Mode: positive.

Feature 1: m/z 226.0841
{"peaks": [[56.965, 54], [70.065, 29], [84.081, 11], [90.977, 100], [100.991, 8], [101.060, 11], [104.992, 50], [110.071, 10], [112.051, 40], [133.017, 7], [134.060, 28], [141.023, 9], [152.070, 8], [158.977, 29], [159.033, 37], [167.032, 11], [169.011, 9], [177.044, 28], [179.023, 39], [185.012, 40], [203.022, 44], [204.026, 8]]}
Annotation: Tentative composition C9H17KNO3+. Another ion of the same compound would help confirm this. Much of the strong signal is not assigned to this ion. Retention 0.4 min.

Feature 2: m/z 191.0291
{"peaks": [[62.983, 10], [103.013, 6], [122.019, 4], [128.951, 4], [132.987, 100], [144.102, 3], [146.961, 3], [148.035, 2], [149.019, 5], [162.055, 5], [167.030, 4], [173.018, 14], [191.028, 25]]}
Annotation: Reads as inorganic or metal-containing ion. Estimated probability 0.80. Retention 0.4 min.

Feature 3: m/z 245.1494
{"peaks": [[84.081, 6, "C5H10N+"], [86.060, 10, "C4H8NO+"], [86.097, 53, "C5H12N+"], [127.016, 5], [128.951, 4], [132.066, 100, "C5H10NO3+"], [133.069, 3], [135.945, 5], [146.961, 3], [151.976, 2], [153.956, 3], [157.966, 3], [161.961, 7], [175.977, 5], [176.066, 3], [179.972, 4], [203.972, 2], [221.982, 3], [245.150, 9, "C11H21N2O4+ precursor"]]}
Annotation: Composition C11H21N2O4+; not identified further. This scan alone may not settle the call. Estimated probability 0.97. Retention 0.4 min.

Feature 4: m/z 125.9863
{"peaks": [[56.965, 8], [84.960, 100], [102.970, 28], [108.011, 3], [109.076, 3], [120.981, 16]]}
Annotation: Probably not a sample metabolite as such: calcium adduct ion, CaC3H4NO2+. Estimated probability 0.65. Retention 0.4 min.

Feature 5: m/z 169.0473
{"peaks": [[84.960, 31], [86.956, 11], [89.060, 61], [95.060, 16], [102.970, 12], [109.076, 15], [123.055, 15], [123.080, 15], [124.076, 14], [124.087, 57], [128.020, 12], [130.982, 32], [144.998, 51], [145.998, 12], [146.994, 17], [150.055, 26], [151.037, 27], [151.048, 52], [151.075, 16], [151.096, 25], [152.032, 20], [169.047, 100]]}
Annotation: Tentative composition C6H10NaO4+. Much of the strong signal is not assigned to this ion. Retention 0.4 min.

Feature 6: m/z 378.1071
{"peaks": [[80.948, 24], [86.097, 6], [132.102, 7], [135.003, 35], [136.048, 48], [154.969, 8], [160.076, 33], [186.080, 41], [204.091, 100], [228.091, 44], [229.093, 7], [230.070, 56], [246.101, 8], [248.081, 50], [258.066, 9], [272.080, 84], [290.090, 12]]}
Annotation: Fragments with one fitting formula: 132.102 C6H14NO2+, 86.097 C5H12N+. Formula: undetermined. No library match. Retention 0.4 min.

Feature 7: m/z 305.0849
{"peaks": [[159.028, 15, "C5H4N4NaO+"], [173.043, 100, "C6H6N4NaO+"], [174.046, 3], [305.085, 11, "C11H14N4NaO5+ precursor"]]}
Annotation: C11H14N4NaO5+; most likely C11H14N4O5 as [M+Na]+. No structure assigned. Estimated probability 0.88. Retention 0.5 min.
Chance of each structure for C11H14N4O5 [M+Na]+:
1-Methylinosine, Cn1cnc2c(ncn2C2OC(CO)C(O)C2O)c1=O 0.08
6-O-methylinosine, COc1ncnc2c1ncn2C1OC(CO)C(O)C1O 0.03
none of these 0.89

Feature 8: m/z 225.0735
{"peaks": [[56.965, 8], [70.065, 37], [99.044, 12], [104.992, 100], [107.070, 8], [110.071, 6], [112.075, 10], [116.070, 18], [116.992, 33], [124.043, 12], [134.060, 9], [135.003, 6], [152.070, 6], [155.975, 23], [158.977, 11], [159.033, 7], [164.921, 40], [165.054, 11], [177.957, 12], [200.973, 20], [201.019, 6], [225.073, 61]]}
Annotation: Fragments with one fitting formula: 152.070 C8H10NO2+, 116.070 C5H10NO2+, 110.071 C5H8N3+, 107.070 C4H11O3+, 99.044 C5H7O2+, 70.065 C4H8N+. Formula: undetermined. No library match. Retention 0.5 min.
